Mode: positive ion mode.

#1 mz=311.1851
111.0440 [41] "C6H7O2+"
153.0546 [91] "C8H9O3+"
181.0495 [44] "C9H9O4+"
181.1223 [29]
191.1066 [49] "C12H15O2+"
209.1173 [999] "C12H17O3+"
237.1122 [826] "C13H17O4+ loss of C4H10O"
255.1225 [165] "C13H19O5+ loss of C4H8"
293.1745 [73] "C17H25O4+ loss of H2O"
311.1854 [61] "precursor"
What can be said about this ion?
Ion C17H27O5+, likely [M+H]+ of C17H26O5; structure open. Confidence 0.83. Elutes at 9.2 min.

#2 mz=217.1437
79.0544 [62] "C6H7+"
81.0700 [46] "C6H9+"
83.0857 [150] "C6H11+"
93.0699 [62] "C7H9+"
97.1012 [673] "C7H13+"
107.0855 [292] "C8H11+"
111.0805 [25]
125.0961 [999] "C8H13O+ loss of C3H8O3"
135.0804 [236] "C9H11O+ loss of C2H10O3"
153.0910 [197] "C9H13O2+ loss of C2H8O2"
157.1224 [93] "C9H17O2+ from *CCCCCCCC(=O)OC"
171.1017 [46] "C9H15O3+ loss of C2H6O"
185.1171 [38]
203.1277 [600] "C10H19O4+ loss of CH2"
Identity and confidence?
Likely Dimethyl azelate, COC(=O)CCCCCCCC(=O)OC (C11H20O4, [M+H]+). Likely class: Fatty Acyls. Confidence 0.71. Elutes at 9.3 min.
Possible structures for C11H20O4 [M+H]+ (probability): 71% Dimethyl azelate, COC(=O)CCCCCCCC(=O)OC; 4% 10-Methoxy-10-oxodecanoic acid, COC(=O)CCCCCCCCC(=O)O; 25% not listed

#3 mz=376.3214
95.0853 [46] "C7H11+"
98.0601 [392] "C5H8NO+"
109.1011 [60] "C8H13+"
116.0706 [999] "C5H10NO2+"
119.0857 [53] "C9H11+"
133.1010 [53] "C10H13+"
145.1017 [38]
147.1170 [47] "C11H15+"
175.1125 [38]
184.1334 [686] "C10H18NO2+"
281.1521 [57]
285.1496 [39]
298.1478 [40]
299.1632 [106]
313.1786 [39]
341.1747 [67]
341.2119 [51]
344.1903 [63]
358.2082 [49]
359.1836 [217]
359.2243 [48]
376.3207 [724] "precursor"
What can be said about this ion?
Ion C24H42NO2+, likely [M+H]+ of C24H41NO2; structure open. Confidence 0.71. Elutes at 9.4 min.

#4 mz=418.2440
157.1013 [238] "C12H13+"
185.0963 [410] "C13H13O+"
199.1117 [629] "C14H15O+"
217.1229 [497] "C14H17O2+"
227.1068 [692] "C15H15O2+"
231.1384 [355]
245.1174 [677]
259.1326 [795]
265.1803 [363] "C16H25O3+"
277.1432 [999]
287.1271 [453] "C17H19O4+"
291.1595 [275] "C17H23O4+"
293.1760 [485] "C17H25O4+"
305.1368 [439]
309.1705 [314] "C17H25O5+"
319.1533 [312] "C18H23O5+ loss of C2H13NO3"
323.1494 [278] "C17H23O6+ loss of C3H13NO2"
337.1647 [907] "C18H25O6+ loss of C2H11NO2"
351.1823 [477]
355.1787 [388]
383.1843 [249]
387.2018 [562] "C19H31O8+ loss of CH5N"
What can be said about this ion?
Ion C20H36NO8+, likely [M+NH4]+ of C20H32O8; structure open. Confidence 0.96. Elutes at 9.2 min.

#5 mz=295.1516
95.0856 [112] "C7H11+"
105.0700 [123] "C8H9+"
107.0856 [156] "C8H11+"
121.1013 [130] "C9H13+"
131.0856 [122] "C10H11+"
133.1012 [105] "C10H13+"
137.0963 [117] "C9H13O+"
145.1015 [103] "C11H13+"
147.1169 [130] "C11H15+"
149.0965 [111] "C10H13O+"
157.1015 [115] "C12H13+"
161.0965 [131] "C11H13O+"
175.1118 [146] "C12H15O+"
189.0907 [128] "C12H13O2+"
207.1376 [101] "C13H19O2+ loss of CH5NaO3"
217.1225 [108] "C14H17O2+ loss of H7NaO3"
217.1582 [104]
249.1499 [112]
263.1279 [128]
263.1646 [110]
277.1797 [177]
295.1514 [999] "precursor"
What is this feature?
Ion C14H24NaO5+, likely [M+Na]+ of C14H24O5; structure open. This ion alone may not settle the call. Confidence 0.91. Elutes at 9.2 min.

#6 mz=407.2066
105.0699 [235] "C8H9+"
114.0915 [423]
119.0857 [291] "C9H11+"
157.1015 [265] "C12H13+"
159.1171 [299] "C12H15+"
161.0966 [247] "C11H13O+"
171.1169 [371] "C13H15+"
173.0963 [246] "C12H13O+"
185.1330 [423] "C14H17+"
187.1121 [242] "C13H15O+"
187.1482 [272] "C14H19+"
209.1327 [243] "C16H17+"
211.1484 [289] "C16H19+"
213.1278 [295] "C15H17O+"
229.1590 [344] "C16H21O+"
241.1223 [218] "C16H17O2+"
255.1380 [313] "C17H19O2+"
285.1846 [235] "C19H25O2+"
287.1635 [306] "C18H23O3+"
297.1486 [259] "C19H21O3+"
375.1810 [243] "C21H27O6+ loss of CH4O"
407.2084 [999] "precursor"
What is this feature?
Ion C22H31O7+, likely [M+H]+ of C22H30O7; structure open. Confidence 0.83. Elutes at 8.9 min.
Possible structures for C22H30O7 [M+H]+ (probability): 15% COC(=O)C1(C(=O)OC)CCC2C(C=CC3C(C)(C(=O)OC)C(=O)CCC23C)C1; 6% C=C1CC23CC1(O)CCC2C12CCC(OCOC)C(C)(C(=O)O1)C2C3C(=O)OC; 79% not listed

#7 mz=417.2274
85.0650 [430] "C5H9O+"
93.0698 [195] "C7H9+"
95.0493 [347] "C6H7O+"
114.0549 [212]
121.1013 [366] "C9H13+"
123.0806 [199] "C8H11O+"
133.1009 [196] "C10H13+"
135.0803 [203] "C9H11O+"
135.1168 [216] "C10H15+"
137.0596 [369] "C8H9O2+"
149.0963 [372] "C10H13O+"
157.1015 [428] "C12H13+"
171.1173 [216] "C13H15+"
173.0968 [371] "C12H13O+"
183.1172 [195] "C14H15+"
197.1326 [197] "C15H17+"
199.1114 [197] "C14H15O+"
211.1485 [238] "C16H19+"
223.1484 [203] "C17H19+"
279.1387 [202]
381.2049 [209] "C24H29O4+ loss of 2 H2O"
417.2296 [999] "precursor"
Identity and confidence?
Ion formula probably C24H33O6+. Confidence 0.81. Elutes at 9.0 min.

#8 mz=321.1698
95.0855 [340] "C7H11+"
119.0857 [300] "C9H11+"
121.1012 [427] "C9H13+"
133.1012 [334] "C10H13+"
135.0803 [290] "C9H11O+"
145.1013 [302] "C11H13+"
157.1015 [314] "C12H13+"
159.1170 [407] "C12H15+"
173.1328 [348] "C13H17+"
187.1117 [504] "C13H15O+"
201.0909 [302] "C13H13O2+"
201.1278 [439] "C14H17O+"
215.1425 [287] "C15H19O+"
229.1212 [460] "C15H17O2+ loss of C3H8O3"
243.1369 [503] "C16H19O2+ loss of C2H6O3"
261.1485 [529] "C16H21O3+ loss of C2H4O2"
271.1320 [290] "C17H19O3+ loss of CH6O2"
275.1639 [412] "C17H23O3+ loss of CH2O2"
289.1438 [397] "C17H21O4+ loss of CH4O"
303.1585 [578] "C18H23O4+ loss of H2O"
303.1947 [659]
321.1696 [999] "precursor"
Best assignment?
Ion C18H25O5+, likely [M+H]+ of C18H24O5; structure open. Confidence 0.86. Elutes at 9.1 min.

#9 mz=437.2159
81.0699 [166] "C6H9+"
83.0493 [71] "C5H7O+"
95.0853 [118] "C7H11+"
107.0855 [131] "C8H11+"
109.0648 [66] "C7H9O+"
119.0855 [106] "C9H11+"
121.1015 [72] "C9H13+"
123.0807 [110] "C8H11O+"
135.0807 [115] "C9H11O+"
145.1010 [118] "C11H13+"
149.0963 [74] "C10H13O+"
159.1164 [119] "C12H15+"
161.0964 [74] "C11H13O+"
171.1173 [70] "C13H15+"
173.0967 [66] "C12H13O+"
187.1116 [122] "C13H15O+"
189.0909 [67] "C12H13O2+"
211.1125 [71] "C15H15O+"
267.1382 [67]
361.1988 [173]
405.1884 [254]
437.2157 [999] "precursor"
Which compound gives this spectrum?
Ion C23H33O8+, likely [M+H]+ of C23H32O8; structure open. This scan alone may not settle the call. Confidence 0.77. Elutes at 9.4 min.

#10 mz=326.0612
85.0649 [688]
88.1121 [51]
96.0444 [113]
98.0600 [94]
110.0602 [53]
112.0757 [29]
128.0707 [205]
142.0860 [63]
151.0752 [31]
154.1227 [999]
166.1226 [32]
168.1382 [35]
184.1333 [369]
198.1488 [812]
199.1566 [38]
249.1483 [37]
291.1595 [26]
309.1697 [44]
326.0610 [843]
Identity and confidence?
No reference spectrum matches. Formula: undetermined. Fragments with one fitting formula: 128.0707 C6H10NO2+, 110.0602 C6H8NO+, 96.0444 C5H6NO+, 88.1121 C5H14N+, 85.0649 C5H9O+. Elutes at 9.2 min.

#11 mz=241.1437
79.0546 [129] "C6H7+"
81.0701 [117] "C6H9+"
83.0491 [267] "C5H7O+"
93.0700 [176] "C7H9+"
95.0857 [118] "C7H11+"
97.0649 [114] "C6H9O+"
107.0855 [196] "C8H11+"
109.1013 [231] "C8H13+"
111.0441 [836] "C6H7O2+"
111.0803 [265] "C7H11O+"
119.0856 [154] "C9H11+"
121.1010 [270] "C9H13+"
135.1167 [355] "C10H15+"
145.1011 [252] "C11H13+ loss of C2H8O4"
149.0958 [237] "C10H13O+ loss of C3H8O3"
153.1274 [813] "C10H17O+ loss of C3H4O3"
163.1118 [817] "C11H15O+ loss of C2H6O3"
173.0965 [234] "C12H13O+ loss of CH8O3"
181.1223 [999] "C11H17O2+ loss of C2H4O2"
191.1066 [759] "C12H15O2+ loss of CH6O2"
209.1168 [302] "C12H17O3+ loss of CH4O"
227.1281 [644] "C12H19O4+ loss of CH2"
Identity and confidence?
Ion C13H21O4+, likely [M+H]+ of C13H20O4; structure open. Confidence 0.72. Elutes at 9.2 min.
Possible structures for C13H20O4 [M+H]+ (probability): 9% methyl 7-(3-hydroxy-5-oxocyclopenten-1-yl)heptanoate, COC(=O)CCCCCCC1=CC(O)CC1=O; 9% methyl 7-(2,5-dioxocyclopentyl)heptanoate, COC(=O)CCCCCCC1C(=O)CCC1=O; 4% methyl 7-(2-methyl-5-oxo-2H-furan-4-yl)heptanoate, COC(=O)CCCCCCC1=CC(C)OC1=O; 4% methyl 7-(4-hydroxy-5-oxocyclopenten-1-yl)heptanoate, COC(=O)CCCCCCC1=CCC(O)C1=O; 74% not listed

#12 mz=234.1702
79.0544 [22]
83.0857 [60] "C6H11+"
93.0700 [29]
97.1013 [250] "C7H13+"
107.0855 [127] "C8H11+"
125.0962 [512] "C8H13O+"
135.0804 [142] "C9H11O+ loss of C2H13NO3"
153.0911 [147] "C9H13O2+ loss of C2H11NO2"
157.1224 [64] "C9H17O2+ loss of C2H7NO2"
171.1014 [38]
185.1173 [66] "C10H17O3+ loss of CH7NO"
203.1278 [999] "C10H19O4+ loss of CH5N"
217.1434 [70] "C11H21O4+ loss of NH3"
Best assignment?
[M+NH4]+ of C11H20O4; best candidate, uncertain: Dimethyl azelate, COC(=O)CCCCCCCC(=O)OC. Likely class: Fatty Acyls. Confidence 0.52. Elutes at 9.3 min.
Possible structures for C11H20O4 [M+NH4]+ (probability): 52% Dimethyl azelate, COC(=O)CCCCCCCC(=O)OC; 6% 10-Methoxy-10-oxodecanoic acid, COC(=O)CCCCCCCCC(=O)O; 42% not listed

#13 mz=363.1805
95.0856 [332] "C7H11+"
107.0854 [415] "C8H11+"
119.0856 [318] "C9H11+"
133.1012 [301] "C10H13+"
161.0964 [379] "C11H13O+"
179.1068 [361] "C11H15O2+"
187.1118 [300] "C13H15O+"
225.1275 [284] "C16H17O+"
243.1387 [293] "C16H19O2+"
271.1689 [584] "C18H23O2+ loss of C2H4O4"
285.1494 [376] "C18H21O3+ loss of C2H6O3"
285.1844 [290] "C19H25O2+ loss of CH2O4"
299.1635 [348] "C19H23O3+ loss of CH2O2 + H2O"
300.1677 [458]
303.1596 [376] "C18H23O4+ loss of C2H4O2"
313.1425 [294] "C19H21O4+ loss of CH6O2"
317.1756 [301] "C19H25O4+ loss of CH2O2"
327.1589 [285] "C20H23O4+ loss of 2 H2O"
331.1912 [320]
345.1696 [334] "C20H25O5+ loss of H2O"
345.2078 [373]
363.1791 [999] "precursor"
What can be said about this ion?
Ion C20H27O6+, likely [M+H]+ of C20H26O6; structure open. Confidence 0.83. Elutes at 9.1 min.

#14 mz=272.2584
86.0602 [31]
100.0757 [168] "C5H10NO+"
195.1379 [274]
223.1333 [25]
254.2477 [999] "C16H32NO+ loss of H2O"
255.1581 [146]
272.2584 [358] "precursor"
What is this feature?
Ion C16H34NO2+, likely [M+H]+ of C16H33NO2; structure open. Confidence 0.77. Elutes at 9.0 min.
Possible structures for C16H33NO2 [M+H]+ (probability): 11% CCCCCCCCCCCCN1CCOC(O)C1 (in silico); 89% not listed

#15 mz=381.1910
109.0647 [92] "C7H9O+"
145.1013 [98] "C11H13+"
159.1170 [110] "C12H15+"
171.1167 [98] "C13H15+"
187.1117 [96] "C13H15O+"
211.1118 [97]
215.1068 [146] "C14H15O2+"
215.1428 [100] "C15H19O+"
229.1222 [110] "C15H17O2+"
243.1013 [173]
243.1392 [116] "C16H19O2+"
247.1322 [207] "C15H19O3+"
257.1172 [469]
257.1535 [93] "C17H21O2+"
273.1129 [268]
275.1274 [999] "C16H19O4+"
285.1120 [264] "C17H17O4+ loss of C3H12O3"
289.1430 [273] "C17H21O4+ loss of C3H8O3"
303.1581 [99] "C18H23O4+ loss of C2H6O3"
317.1383 [292] "C18H21O5+ loss of C2H8O2"
349.1642 [407] "C19H25O6+ loss of CH4O"
381.1886 [165] "precursor"
Best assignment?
Ion C20H29O7+, likely [M+H]+ of C20H28O7; structure open. Confidence 0.86. Elutes at 8.9 min.

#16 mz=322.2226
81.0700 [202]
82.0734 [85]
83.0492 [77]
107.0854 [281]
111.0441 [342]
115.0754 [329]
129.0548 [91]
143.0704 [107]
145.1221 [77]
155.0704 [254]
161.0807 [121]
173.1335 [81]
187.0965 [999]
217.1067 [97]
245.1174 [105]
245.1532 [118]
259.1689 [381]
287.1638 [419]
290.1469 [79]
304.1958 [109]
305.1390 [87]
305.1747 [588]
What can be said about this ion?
Composition C15H32NO6+; not identified further. This scan alone may not settle the call. Some main peaks are unassigned, so the spectrum may be mixed. Elutes at 9.4 min.

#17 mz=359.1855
107.0856 [80] "C8H11+"
119.0858 [76] "C9H11+"
133.1014 [142] "C10H13+"
135.0807 [70] "C9H11O+"
145.1012 [126] "C11H13+"
159.1172 [80] "C12H15+"
171.1164 [125] "C13H15+"
175.1119 [75] "C12H15O+"
183.1167 [154] "C14H15+"
197.0959 [74] "C14H13O+"
197.1322 [128] "C15H17+"
239.1430 [150] "C17H19O+"
267.1400 [72]
281.1544 [161] "C19H21O2+ loss of C2H6O3"
299.1304 [86]
299.1665 [298]
313.1786 [248] "C20H25O3+ loss of CH2O2"
327.1593 [242] "C20H23O4+ loss of CH4O"
327.1938 [94]
341.1745 [264] "C21H25O4+ loss of H2O"
341.2125 [153]
359.1847 [999] "precursor"
What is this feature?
Composition C21H27O5+; not identified further. Confidence 1.00. Elutes at 9.3 min.

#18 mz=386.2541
87.0441 [326] "C4H7O2+"
121.0649 [348] "C8H9O+"
133.0864 [33]
163.0751 [120] "C10H11O2+"
177.1275 [528] "C12H17O+ from *Cc1cc(C)c(O)c(C(C)(C)C)c1"
207.1017 [999] "C12H15O3+"
219.1384 [42]
231.1379 [40]
259.1326 [48]
263.1644 [216]
277.1437 [41]
291.1591 [43] "C17H23O4+ loss of C3H13NO2"
305.1382 [65]
309.1721 [32]
313.1642 [158] "C16H25O6+ from *c1cc(CCC(=O)OCCOCCOCCO)cc(C)c1O"
319.1536 [50]
337.1648 [56]
351.2171 [24]
Identity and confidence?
Likely Cc1cc(CCC(=O)OCCOCCOCCO)cc(C(C)(C)C)c1O (C20H32O6, [M+NH4]+). Likely class: Benzene and substituted derivatives. Confidence 0.78. Elutes at 8.8 min.
Possible structures for C20H32O6 [M+NH4]+ (probability): 78% Cc1cc(CCC(=O)OCCOCCOCCO)cc(C(C)(C)C)c1O; 22% not listed

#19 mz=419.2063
93.0700 [209] "C7H9+"
95.0491 [177] "C6H7O+"
95.0856 [101] "C7H11+"
105.0701 [107] "C8H9+"
107.0854 [106] "C8H11+"
109.0649 [200] "C7H9O+"
109.1011 [220] "C8H13+"
119.0857 [239] "C9H11+"
121.1010 [169] "C9H13+"
145.1013 [94] "C11H13+"
147.0809 [91] "C10H11O+"
149.0961 [104] "C10H13O+"
159.1165 [201] "C12H15+"
173.0963 [111] "C12H13O+"
185.0958 [97] "C13H13O+"
225.1278 [181] "C16H17O+"
295.1691 [99] "C20H23O2+"
299.1638 [91] "C19H23O3+"
341.1742 [201] "C21H25O4+ loss of C2H6O3"
401.1905 [101]
401.2354 [101]
419.2071 [999] "precursor"
What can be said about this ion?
Ion formula probably C23H31O7+. Confidence 0.88. Elutes at 9.2 min.

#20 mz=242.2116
79.0547 [24] "C6H7+"
81.0700 [152] "C6H9+"
83.0856 [99] "C6H11+"
85.0650 [20] "C5H9O+"
93.0698 [66] "C7H9+"
95.0857 [254] "C7H11+"
97.0650 [32] "C6H9O+"
105.0701 [25] "C8H9+"
107.0856 [34] "C8H11+"
109.1011 [135] "C8H13+"
111.0807 [18] "C7H11O+"
119.0856 [73] "C9H11+"
133.1014 [96] "C10H13+"
159.9695 [86]
165.0910 [30]
175.1482 [90] "C13H19+ loss of CH9NO2"
177.9797 [35]
192.1747 [28] "C13H22N+ loss of CH6O2"
193.1584 [35] "C13H21O+ loss of CH7NO"
210.1853 [249] "C13H24NO+ loss of CH4O"
225.1852 [97] "C14H25O2+ loss of NH3"
242.2116 [999] "precursor"
What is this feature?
Tentatively methyl (Z)-13-aminotridec-8-enoate, COC(=O)CCCCCCC=CCCCCN or a related isomer (C14H27NO2, [M+H]+). Confidence 0.53. Elutes at 9.4 min.
Possible structures for C14H27NO2 [M+H]+ (probability): 53% methyl (Z)-13-aminotridec-8-enoate, COC(=O)CCCCCCC=CCCCCN; 47% not listed

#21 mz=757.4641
83.0919 [19]
95.0491 [28] "C6H7O+"
119.0859 [24] "C9H11+"
133.1015 [31] "C10H13+"
172.0100 [19]
242.7888 [20]
254.9930 [21]
267.3120 [21]
661.4212 [35] "C40H57N2O6+ loss of C2H8O4"
679.4337 [116] "C40H59N2O7+ loss of C2H6O3"
680.7763 [30]
697.4427 [250] "C40H61N2O8+ loss of C2H4O2"
739.4533 [103] "C42H63N2O9+ loss of H2O"
757.4653 [999] "precursor"
What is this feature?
Ion C42H65N2O10+, likely [M+H]+ of C42H64N2O10; structure open. Confidence 0.71. Elutes at 9.4 min.
Possible structures for C42H64N2O10 [M+H]+ (probability): 5% CNCCNCC1(O)C2OC(=O)C=C2C2C(CC3(O)C2(C)CCC2C3(O)CC3CC(C(C)C4CCCC4)CCC4C(O)CCC2(C=O)C34OC(C)=O)C1O (in silico); 3% CNCCNCC1(O)C2OC(=O)C=C2C2C(CC3(OC(C)=O)C2(C)CCC2C3(O)CC3CC(C(C)C4CCCC4)CCC4C(O)CCC2(C=O)C34O)C1O (in silico); 3% CNCCNCC1(O)C2OC(=O)C=C2C2C(CC3(O)C2(C)CCC2C3(O)CC3CC(C(C)C4CCCC4)CCC4C(OC(C)=O)CCC2(C=O)C34O)C1O (in silico); 89% not listed

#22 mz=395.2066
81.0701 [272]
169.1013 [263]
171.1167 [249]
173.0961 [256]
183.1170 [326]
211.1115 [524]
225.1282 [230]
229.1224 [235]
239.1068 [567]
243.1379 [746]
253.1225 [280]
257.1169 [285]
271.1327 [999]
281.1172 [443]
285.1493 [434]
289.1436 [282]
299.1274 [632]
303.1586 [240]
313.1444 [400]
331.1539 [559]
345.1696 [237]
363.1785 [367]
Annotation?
Reads as calcium adduct ion (CaC15H35N2O7+). Confidence 0.56. Elutes at 9.3 min.

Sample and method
Source given for the study: environmental samples
Acquired on: Q Exactive
This injection: extract: solid phase extraction (PPL), methanol; material: dissolved organic matter from seawater (PPL extract); method: C18 reverse phase, Q Exactive, positive ESI
Data set: Lab ETNP 2017 and 2018
